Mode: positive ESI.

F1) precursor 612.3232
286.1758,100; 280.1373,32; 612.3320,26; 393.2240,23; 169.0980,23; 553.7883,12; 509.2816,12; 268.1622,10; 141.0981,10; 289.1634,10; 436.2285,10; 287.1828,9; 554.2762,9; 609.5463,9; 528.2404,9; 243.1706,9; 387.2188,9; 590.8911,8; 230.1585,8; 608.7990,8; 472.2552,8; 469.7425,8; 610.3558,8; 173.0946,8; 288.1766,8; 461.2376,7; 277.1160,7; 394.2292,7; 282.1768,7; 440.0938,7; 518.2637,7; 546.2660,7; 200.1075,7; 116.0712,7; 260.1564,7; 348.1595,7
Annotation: Low-mass fragments fit 116.0712 C5H10NO2+. No confident formula. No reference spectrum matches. RT = 226 s

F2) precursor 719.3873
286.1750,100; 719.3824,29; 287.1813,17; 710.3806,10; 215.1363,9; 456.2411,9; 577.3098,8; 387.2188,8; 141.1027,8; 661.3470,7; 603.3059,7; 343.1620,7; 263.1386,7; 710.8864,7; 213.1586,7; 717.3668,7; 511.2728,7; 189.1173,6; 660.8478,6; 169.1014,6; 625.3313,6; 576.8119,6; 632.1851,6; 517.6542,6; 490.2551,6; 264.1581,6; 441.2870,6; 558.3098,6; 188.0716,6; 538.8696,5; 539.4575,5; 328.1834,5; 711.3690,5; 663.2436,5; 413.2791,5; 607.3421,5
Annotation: Low-mass fragments fit 169.1014 C13H13+, 141.1027 C7H13N2O+. No confident formula. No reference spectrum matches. RT = 239 s

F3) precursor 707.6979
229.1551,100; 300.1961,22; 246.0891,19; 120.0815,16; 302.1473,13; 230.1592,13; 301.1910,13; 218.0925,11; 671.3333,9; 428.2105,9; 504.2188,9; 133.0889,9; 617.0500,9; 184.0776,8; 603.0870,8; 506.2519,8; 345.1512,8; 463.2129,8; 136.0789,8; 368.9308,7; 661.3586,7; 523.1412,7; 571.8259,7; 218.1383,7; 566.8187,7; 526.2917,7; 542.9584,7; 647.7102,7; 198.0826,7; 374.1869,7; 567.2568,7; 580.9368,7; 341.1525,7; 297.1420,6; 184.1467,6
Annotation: Low-mass fragments fit 120.0815 C8H10N+. Ranked ion formulas (unconfirmed): C45H91N2O3+ (50% of fragment height). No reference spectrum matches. RT = 292 s

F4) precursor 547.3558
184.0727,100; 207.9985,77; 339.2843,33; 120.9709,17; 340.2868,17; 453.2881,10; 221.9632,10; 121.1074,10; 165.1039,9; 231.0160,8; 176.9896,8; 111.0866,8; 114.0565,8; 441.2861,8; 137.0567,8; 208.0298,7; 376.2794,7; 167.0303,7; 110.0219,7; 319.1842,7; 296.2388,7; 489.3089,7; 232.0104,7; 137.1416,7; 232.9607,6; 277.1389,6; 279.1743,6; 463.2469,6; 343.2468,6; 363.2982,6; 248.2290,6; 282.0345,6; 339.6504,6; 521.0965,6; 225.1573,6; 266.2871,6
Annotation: Best ion formula, uncertain: C28H53NO7P+. The selected precursor is its M+1 isotope peak. Confidence 0.52. RT = 401 s

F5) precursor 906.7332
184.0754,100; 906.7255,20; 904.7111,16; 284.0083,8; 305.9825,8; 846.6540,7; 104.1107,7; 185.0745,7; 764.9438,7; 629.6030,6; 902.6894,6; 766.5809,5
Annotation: Likely formula C54H100NO7P ([M+H]+, ion C54H101NO7P+). Likely class: Glycerophospholipids. Confidence 0.90. RT = 595 s

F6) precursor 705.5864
184.0750,100; 339.2885,73 "C21H39O3+"; 340.2926,37; 264.2698,32; 265.2704,28; 185.0783,27; 364.2631,16; 266.2836,14 "C18H36N+"; 279.2673,11 "C19H35O+"; 521.5121,6; 282.2761,5; 135.1230,5; 109.1026,4; 522.5197,4 "C34H68NO2+"; 561.5239,4; 177.1644,4; 365.2634,4; 267.2812,4; 308.2947,4; 247.2445,4; 309.2975,4; 564.5511,3; 211.2038,3; 341.2957,3; 283.2832,3; 313.2689,3; 280.2706,3; 123.1166,3; 684.5648,3; 111.1180,3; 141.1440,3; 493.4939,3; 111.0956,3; 186.0780,3; 561.5657,3; 107.0947,2
Annotation: Probably SM 34:0;O2, C39H81N2O6P, as [M+H]+. A better scan would help confirm this. Confidence 0.89. RT = 660 s

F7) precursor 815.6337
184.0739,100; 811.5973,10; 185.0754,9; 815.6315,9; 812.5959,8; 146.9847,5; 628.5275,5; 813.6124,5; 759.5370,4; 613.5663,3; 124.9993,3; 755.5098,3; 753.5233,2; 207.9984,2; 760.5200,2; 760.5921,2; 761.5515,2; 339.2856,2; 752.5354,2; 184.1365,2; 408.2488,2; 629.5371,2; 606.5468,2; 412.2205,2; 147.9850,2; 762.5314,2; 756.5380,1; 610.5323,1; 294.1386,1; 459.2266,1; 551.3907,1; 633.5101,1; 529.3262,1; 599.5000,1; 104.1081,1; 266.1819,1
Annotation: Probably PC 38:2, C46H88NO8P, as [M+H]+. The selected precursor is its M+1 isotope peak. Confidence 0.78. RT = 697 s

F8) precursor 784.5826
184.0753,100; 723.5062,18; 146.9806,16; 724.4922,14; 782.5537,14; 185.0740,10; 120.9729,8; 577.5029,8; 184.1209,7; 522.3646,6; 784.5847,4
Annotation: Probably PC 36:3, C44H82NO8P, as [M+H]+. A better scan would help confirm this. Confidence 0.88. RT = 701 s

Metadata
Organism or sample type: Homo sapiens
Mass spectrometer: maXis
Preparation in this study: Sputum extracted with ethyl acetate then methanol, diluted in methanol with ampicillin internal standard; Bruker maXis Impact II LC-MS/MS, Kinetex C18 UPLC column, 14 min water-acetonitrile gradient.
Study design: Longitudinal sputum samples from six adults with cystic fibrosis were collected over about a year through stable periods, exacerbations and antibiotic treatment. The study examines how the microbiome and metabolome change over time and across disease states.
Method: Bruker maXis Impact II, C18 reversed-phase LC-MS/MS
Clinical group: cystic fibrosis
Extract: ethyl acetate and methanol
Material: sputum
Title: Longitudinal CF Sputum Samples
